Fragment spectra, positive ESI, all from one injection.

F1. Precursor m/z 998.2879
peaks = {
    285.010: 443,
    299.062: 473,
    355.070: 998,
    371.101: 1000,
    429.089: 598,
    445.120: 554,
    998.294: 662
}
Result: Reads as siloxane background ion. (p = 0.95).

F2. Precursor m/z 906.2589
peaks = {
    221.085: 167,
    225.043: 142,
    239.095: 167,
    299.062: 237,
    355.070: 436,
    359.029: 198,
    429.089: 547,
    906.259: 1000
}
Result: Reads as siloxane background ion. (p = 0.95).

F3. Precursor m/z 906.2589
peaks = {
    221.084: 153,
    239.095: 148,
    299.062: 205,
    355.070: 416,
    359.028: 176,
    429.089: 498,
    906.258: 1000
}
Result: Reads as siloxane background ion. (p = 0.95).

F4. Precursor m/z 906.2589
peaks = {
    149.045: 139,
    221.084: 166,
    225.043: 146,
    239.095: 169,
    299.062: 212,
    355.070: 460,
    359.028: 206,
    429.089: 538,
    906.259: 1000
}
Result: Reads as siloxane background ion. (p = 0.95).

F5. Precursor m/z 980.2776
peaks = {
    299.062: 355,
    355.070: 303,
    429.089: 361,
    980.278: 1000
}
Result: Reads as siloxane background ion. (p = 0.95).

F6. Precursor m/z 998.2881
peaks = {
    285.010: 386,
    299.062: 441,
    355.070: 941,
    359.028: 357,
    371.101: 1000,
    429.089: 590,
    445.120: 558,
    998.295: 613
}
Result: Reads as siloxane background ion. (p = 0.95).

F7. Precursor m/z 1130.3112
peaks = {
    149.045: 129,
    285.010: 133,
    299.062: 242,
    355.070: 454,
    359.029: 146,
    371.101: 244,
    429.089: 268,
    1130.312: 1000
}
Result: Reads as siloxane background ion. (p = 0.95).

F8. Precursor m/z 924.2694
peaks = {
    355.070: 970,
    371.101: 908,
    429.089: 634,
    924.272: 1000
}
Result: Reads as siloxane background ion. (p = 0.95).

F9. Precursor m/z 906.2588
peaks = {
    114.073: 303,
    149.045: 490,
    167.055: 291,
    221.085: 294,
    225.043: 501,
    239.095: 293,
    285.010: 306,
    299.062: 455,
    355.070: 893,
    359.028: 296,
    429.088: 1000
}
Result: Reads as siloxane background ion. A better scan would help confirm this. (p = 0.93).

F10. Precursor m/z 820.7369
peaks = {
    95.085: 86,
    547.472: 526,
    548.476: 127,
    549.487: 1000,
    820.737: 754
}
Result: Ion formula probably C51H98NO6+.
Annotated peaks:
- 820.737 = C51H98NO6+ (precursor)
- 549.487 = C35H65O4+
- 547.472 = C35H63O4+
- 95.085 = C7H11+

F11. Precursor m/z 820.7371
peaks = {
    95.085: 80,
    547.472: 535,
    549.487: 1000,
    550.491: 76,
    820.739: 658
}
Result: Ion formula probably C51H98NO6+.
Annotated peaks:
- 820.739 = C51H98NO6+ (precursor)
- 549.487 = C35H65O4+
- 547.472 = C35H63O4+
- 95.085 = C7H11+

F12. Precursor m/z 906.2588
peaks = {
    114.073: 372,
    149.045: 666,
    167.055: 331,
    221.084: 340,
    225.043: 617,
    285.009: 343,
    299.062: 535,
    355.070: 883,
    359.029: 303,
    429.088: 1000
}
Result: Reads as siloxane background ion. (p = 0.95).

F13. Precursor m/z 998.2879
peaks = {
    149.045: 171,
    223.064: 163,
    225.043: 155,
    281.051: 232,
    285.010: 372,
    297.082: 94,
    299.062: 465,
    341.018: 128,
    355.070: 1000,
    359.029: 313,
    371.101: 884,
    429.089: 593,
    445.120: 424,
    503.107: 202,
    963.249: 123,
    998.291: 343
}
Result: Neutral losses: H2O + NH3 to 963.249. Small ions: 149.045 C5H9O5+.

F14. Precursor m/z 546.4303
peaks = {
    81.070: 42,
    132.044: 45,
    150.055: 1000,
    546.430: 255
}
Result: Ion formula probably C37H56NO2+. (p = 0.83).
Annotated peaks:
- 546.430 = C37H56NO2+ (precursor)
- 150.055 = C8H8NO2+
- 132.044 = C8H6NO+
- 81.070 = C6H9+
Structure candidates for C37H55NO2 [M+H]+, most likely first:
- CC(C)=CCCC(C)=CCCC(C)=CCCC(C)=CCCC(C)=CCCC(C)=CCc1cc(C(=O)O)ccc1N 0.14
- CC(C)=CCCC(C)=CCCC(C)=CCN(CC=C(C)CCC=C(C)CCC=C(C)C)c1cccc(C(=O)O)c1 0.04
- CCC(CCC(C)C1CCC2C3CC=C4CC(OC(=O)C=Cc5cccnc5)CCC4(C)C3CCC12C)C(C)C (in silico) 0.03
- something else 0.79

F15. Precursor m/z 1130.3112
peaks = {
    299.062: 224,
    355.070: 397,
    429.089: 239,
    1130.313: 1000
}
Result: Reads as siloxane background ion. (p = 0.95).

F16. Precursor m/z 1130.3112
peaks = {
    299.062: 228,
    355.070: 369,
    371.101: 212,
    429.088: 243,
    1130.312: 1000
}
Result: Reads as siloxane background ion. (p = 0.95).
